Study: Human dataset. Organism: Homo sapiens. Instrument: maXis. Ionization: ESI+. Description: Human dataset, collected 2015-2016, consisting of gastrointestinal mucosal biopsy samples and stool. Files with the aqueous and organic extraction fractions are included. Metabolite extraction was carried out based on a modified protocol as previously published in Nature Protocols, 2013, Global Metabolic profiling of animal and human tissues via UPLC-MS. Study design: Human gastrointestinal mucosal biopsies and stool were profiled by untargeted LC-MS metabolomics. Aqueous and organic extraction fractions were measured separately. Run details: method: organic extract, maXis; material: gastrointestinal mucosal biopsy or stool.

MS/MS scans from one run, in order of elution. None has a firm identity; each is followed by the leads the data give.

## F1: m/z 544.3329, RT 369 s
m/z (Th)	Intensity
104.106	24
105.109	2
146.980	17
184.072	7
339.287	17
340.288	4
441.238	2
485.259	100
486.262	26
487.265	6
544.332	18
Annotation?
The ion is C26H52NNaO7P+.

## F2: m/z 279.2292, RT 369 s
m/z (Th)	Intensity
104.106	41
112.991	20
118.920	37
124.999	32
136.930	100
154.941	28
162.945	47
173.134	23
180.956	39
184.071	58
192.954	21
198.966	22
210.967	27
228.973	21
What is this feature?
Fragments with one fitting formula: 104.106 C5H14NO+.

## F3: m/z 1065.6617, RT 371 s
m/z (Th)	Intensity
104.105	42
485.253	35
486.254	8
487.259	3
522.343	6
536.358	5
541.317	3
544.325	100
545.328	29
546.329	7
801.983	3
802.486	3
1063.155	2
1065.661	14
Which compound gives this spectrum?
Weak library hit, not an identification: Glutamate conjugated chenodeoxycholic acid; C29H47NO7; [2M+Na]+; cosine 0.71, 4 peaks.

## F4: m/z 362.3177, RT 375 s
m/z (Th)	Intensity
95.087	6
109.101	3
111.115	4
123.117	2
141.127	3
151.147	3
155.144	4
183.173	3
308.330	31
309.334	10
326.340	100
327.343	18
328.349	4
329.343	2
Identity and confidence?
Tentative composition C21H45ClNO+.
Peak assignments: m/z 326.340 C21H44NO+ loss of HCl | m/z 308.330 C21H42N+ loss of H3ClO

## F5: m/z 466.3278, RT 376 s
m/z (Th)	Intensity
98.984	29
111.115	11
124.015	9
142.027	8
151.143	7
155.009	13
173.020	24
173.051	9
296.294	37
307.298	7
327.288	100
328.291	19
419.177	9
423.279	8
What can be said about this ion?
Likely formula C23H48NO6P ([M+H]+, ion C23H49NO6P+). Class: Glycerophospholipids.
Peak assignments: m/z 327.288 C20H39O3+ | m/z 307.298 C21H39O+ | m/z 296.294 C19H38NO+ | m/z 173.020 C3H10O6P+ | m/z 142.027 C2H9NO4P+ | m/z 124.015 C2H7NO3P+ | m/z 98.984 H4O4P+

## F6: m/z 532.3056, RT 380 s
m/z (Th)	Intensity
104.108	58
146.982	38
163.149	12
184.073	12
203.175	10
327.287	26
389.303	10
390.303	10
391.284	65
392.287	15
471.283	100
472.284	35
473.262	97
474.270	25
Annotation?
Tentative composition C26H47NO8P+. This scan alone may not settle the call.

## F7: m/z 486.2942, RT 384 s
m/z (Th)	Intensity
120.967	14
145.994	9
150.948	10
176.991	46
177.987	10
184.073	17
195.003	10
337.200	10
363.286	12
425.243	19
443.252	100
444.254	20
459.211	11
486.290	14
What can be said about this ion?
Tentatively the lipid LPE O-18:2 (C23H46NO6P, [M+Na]+).
Peak assignments: m/z 486.290 C23H46NNaO6P+ precursor | m/z 443.252 C21H41NaO6P+ loss of C2H5N | m/z 425.243 C21H39NaO5P+ loss of C2H7NO | m/z 363.286 C21H40NaO3+ | m/z 195.003 C3H9NaO6P+ | m/z 177.987 C2H6NNaO5P+ | m/z 176.991 C3H7NaO5P+

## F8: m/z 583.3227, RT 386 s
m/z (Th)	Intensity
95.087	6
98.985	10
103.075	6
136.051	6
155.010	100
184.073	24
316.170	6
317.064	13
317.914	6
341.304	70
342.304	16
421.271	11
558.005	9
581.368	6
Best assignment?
Tentatively the lipid LPI 18:0 (C27H53O12P, [M+H-H2O]+).
Peak assignments: m/z 421.271 C21H42O6P+ | m/z 341.304 C21H41O3+ | m/z 155.010 C3H8O5P+ | m/z 103.075 C5H11O2+ | m/z 98.985 H4O4P+ | m/z 95.087 C7H11+

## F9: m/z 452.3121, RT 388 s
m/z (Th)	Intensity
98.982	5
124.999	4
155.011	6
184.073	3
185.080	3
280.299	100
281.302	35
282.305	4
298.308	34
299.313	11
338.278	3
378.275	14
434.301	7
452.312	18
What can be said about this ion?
Probably LPE O-17:1, C22H46NO6P, as [M+H]+.
Peak assignments: m/z 452.312 C22H47NO6P+ precursor | m/z 434.301 C22H45NO5P+ loss of H2O | m/z 378.275 C19H41NO4P+ loss of C3H6O2 | m/z 280.299 C19H38N+ | m/z 155.011 C3H8O5P+

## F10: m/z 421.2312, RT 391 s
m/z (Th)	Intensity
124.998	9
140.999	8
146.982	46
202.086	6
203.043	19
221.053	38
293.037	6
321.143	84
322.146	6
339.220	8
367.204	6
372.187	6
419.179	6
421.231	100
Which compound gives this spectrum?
Tentatively Tri(butoxyethyl)phosphate, CCCCOCCOP(=O)(OCCOCCCC)OCCOCCCC (C18H39O7P, [M+Na]+).
Structure candidates for C18H39O7P [M+Na]+, most likely first: Tri(butoxyethyl)phosphate, CCCCOCCOP(=O)(OCCOCCCC)OCCOCCCC: 64% | other: 36%
Peak assignments: m/z 421.231 C18H39NaO7P+ precursor | m/z 321.143 C12H27NaO6P+ | m/z 203.043 C6H13NaO4P+ | m/z 146.982 C2H5NaO4P+

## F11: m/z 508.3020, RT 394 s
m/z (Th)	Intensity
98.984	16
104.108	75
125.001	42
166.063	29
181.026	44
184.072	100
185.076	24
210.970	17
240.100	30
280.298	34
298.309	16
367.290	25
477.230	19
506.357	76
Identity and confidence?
Tentative composition C24H47NO8P+.
Peak assignments: m/z 298.309 C19H40NO+ | m/z 280.298 C19H38N+ | m/z 184.072 C5H15NO4P+ | m/z 181.026 C5H10O5P+ | m/z 166.063 C5H13NO3P+ | m/z 125.001 C2H6O4P+ | m/z 104.108 C5H14NO+ | m/z 98.984 H4O4P+

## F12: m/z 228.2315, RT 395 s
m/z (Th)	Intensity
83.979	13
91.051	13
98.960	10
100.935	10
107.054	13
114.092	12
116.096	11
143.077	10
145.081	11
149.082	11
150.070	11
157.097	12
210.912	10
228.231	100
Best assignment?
Tentative composition C14H30NO+.

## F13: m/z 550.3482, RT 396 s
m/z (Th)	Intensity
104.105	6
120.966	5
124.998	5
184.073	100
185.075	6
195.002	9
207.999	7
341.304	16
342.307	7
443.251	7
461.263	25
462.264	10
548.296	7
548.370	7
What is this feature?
Probably PC 19:1, C27H52NO8P, as [M+H]+.
Peak assignments: m/z 461.263 C23H42O7P+ loss of C4H11NO | m/z 341.304 C21H41O3+ | m/z 207.999 C5H7NO6P+ | m/z 184.073 C5H15NO4P+

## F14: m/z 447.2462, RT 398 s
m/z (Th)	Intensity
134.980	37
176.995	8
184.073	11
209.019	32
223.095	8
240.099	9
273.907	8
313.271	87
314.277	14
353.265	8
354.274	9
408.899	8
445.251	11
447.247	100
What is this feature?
Likely formula C20H41O7P ([M+Na]+, ion C20H41NaO7P+). This scan alone may not settle the call.
Structure candidates for C20H41O7P [M+Na]+, most likely first: CCCCCCCCCCCCCCCC(=O)OCC(O)COP(=O)(O)OC: 25% | other: 75%
Peak assignments: m/z 447.247 C20H41NaO7P+ precursor | m/z 353.265 C19H38NaO4+ loss of CH3O3P | m/z 313.271 C19H37O3+ | m/z 209.019 C4H11NaO6P+ | m/z 134.980 CH5NaO4P+

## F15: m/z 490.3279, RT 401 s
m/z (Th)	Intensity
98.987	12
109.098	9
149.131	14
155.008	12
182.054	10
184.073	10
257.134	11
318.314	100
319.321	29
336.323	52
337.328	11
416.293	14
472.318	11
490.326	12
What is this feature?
Tentatively the lipid LPE O-20:3 (C25H48NO6P, [M+H]+).
Peak assignments: m/z 490.326 C25H49NO6P+ precursor | m/z 472.318 C25H47NO5P+ loss of H2O | m/z 416.293 C22H43NO4P+ loss of C3H6O2 | m/z 336.323 C22H42NO+ | m/z 318.314 C22H40N+ | m/z 184.073 C5H15NO4P+ | m/z 149.131 C11H17+

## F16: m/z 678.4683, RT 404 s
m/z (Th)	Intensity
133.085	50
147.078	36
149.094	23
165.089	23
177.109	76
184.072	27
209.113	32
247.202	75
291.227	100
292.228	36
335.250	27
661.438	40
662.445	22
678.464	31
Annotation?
Tentative composition C35H69NO9P+. This spectrum alone may not be enough to confirm it.

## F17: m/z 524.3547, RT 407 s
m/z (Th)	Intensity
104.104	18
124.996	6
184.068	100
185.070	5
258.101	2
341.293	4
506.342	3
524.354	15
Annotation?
Tentative composition C27H51NNaO7+. Another ion of the same compound would help confirm this. Some main peaks are unassigned, so the spectrum may be mixed.

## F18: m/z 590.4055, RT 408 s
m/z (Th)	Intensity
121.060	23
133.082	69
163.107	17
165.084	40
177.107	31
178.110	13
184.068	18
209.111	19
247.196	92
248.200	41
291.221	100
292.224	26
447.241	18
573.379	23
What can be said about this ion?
Precursor loses NH3 to 573.379. Fragments with one fitting formula: 163.107 C6H15N2O3+.

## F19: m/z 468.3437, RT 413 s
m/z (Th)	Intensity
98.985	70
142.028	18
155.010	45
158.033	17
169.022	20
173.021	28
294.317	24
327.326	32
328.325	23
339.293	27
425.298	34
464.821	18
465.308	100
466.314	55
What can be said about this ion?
Tentative composition C23H51NO6P+.

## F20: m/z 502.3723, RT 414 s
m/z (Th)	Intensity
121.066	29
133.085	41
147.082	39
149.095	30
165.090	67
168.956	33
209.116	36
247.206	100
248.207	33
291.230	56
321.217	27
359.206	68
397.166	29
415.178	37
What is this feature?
Tentative composition C27H52NO7+.

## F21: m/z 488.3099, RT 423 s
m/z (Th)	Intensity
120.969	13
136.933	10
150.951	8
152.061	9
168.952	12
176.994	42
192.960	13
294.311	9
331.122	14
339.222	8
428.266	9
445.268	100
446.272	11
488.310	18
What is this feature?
Tentatively the lipid LPE O-18:1 (C23H48NO6P, [M+Na]+).
Peak assignments: m/z 488.310 C23H48NNaO6P+ precursor | m/z 445.268 C21H43NaO6P+ loss of C2H5N | m/z 120.969 C2H2O4P+

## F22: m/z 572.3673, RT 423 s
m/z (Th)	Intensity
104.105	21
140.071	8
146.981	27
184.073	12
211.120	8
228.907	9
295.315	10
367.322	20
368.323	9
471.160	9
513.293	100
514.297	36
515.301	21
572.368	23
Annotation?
Tentatively the lipid LPC 20:1 (C28H56NO7P, [M+Na]+).
Peak assignments: m/z 572.368 C28H56NNaO7P+ precursor | m/z 513.293 C25H47NaO7P+ loss of C3H9N | m/z 367.322 C23H43O3+ | m/z 146.981 C2H5NaO4P+ | m/z 140.071 C7H10NO2+

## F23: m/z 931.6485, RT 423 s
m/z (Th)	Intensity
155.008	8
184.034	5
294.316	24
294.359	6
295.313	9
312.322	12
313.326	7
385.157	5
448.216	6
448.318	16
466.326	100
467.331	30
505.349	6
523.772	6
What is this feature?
Tentative composition C46H97N2O12P2+.
Peak assignments: m/z 295.313 C19H39N2+ | m/z 294.316 C20H40N+ | m/z 155.008 C5H3N2O4+

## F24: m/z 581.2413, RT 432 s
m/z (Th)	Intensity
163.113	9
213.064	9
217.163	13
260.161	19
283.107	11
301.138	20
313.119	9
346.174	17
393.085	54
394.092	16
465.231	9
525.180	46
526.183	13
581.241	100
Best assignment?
Precursor loses C4H8 to 525.180. Fragments with one fitting formula: 163.113 C11H15O+.

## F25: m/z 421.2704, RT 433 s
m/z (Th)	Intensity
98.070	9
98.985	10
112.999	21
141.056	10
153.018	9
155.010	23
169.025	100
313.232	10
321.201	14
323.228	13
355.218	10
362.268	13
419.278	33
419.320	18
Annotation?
Tentative composition C21H42O6P+. Another ion of the same compound would help confirm this.
Peak assignments: m/z 169.025 C4H10O5P+ | m/z 155.010 C3H8O5P+ | m/z 141.056 C7H9O3+ | m/z 112.999 CH6O4P+ | m/z 98.985 H4O4P+

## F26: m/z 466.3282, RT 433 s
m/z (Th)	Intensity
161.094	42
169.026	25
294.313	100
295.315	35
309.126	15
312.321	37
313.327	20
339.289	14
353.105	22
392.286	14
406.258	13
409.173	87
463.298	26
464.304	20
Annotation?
Tentative composition C23H49NO6P+.

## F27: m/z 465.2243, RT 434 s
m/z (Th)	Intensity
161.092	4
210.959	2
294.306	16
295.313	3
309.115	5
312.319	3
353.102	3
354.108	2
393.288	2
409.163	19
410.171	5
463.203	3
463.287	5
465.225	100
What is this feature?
Tentative composition C26H34NaO6+.

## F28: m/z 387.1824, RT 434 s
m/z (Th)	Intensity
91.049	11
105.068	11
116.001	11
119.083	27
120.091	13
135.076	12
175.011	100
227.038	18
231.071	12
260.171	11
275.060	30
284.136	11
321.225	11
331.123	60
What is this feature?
Precursor loses C4H8 to 331.123.

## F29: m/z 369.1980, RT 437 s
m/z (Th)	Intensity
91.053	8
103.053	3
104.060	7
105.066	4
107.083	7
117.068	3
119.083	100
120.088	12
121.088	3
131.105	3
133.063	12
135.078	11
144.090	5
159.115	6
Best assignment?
Tentative composition C22H26FN2O2+. This scan alone may not settle the call.
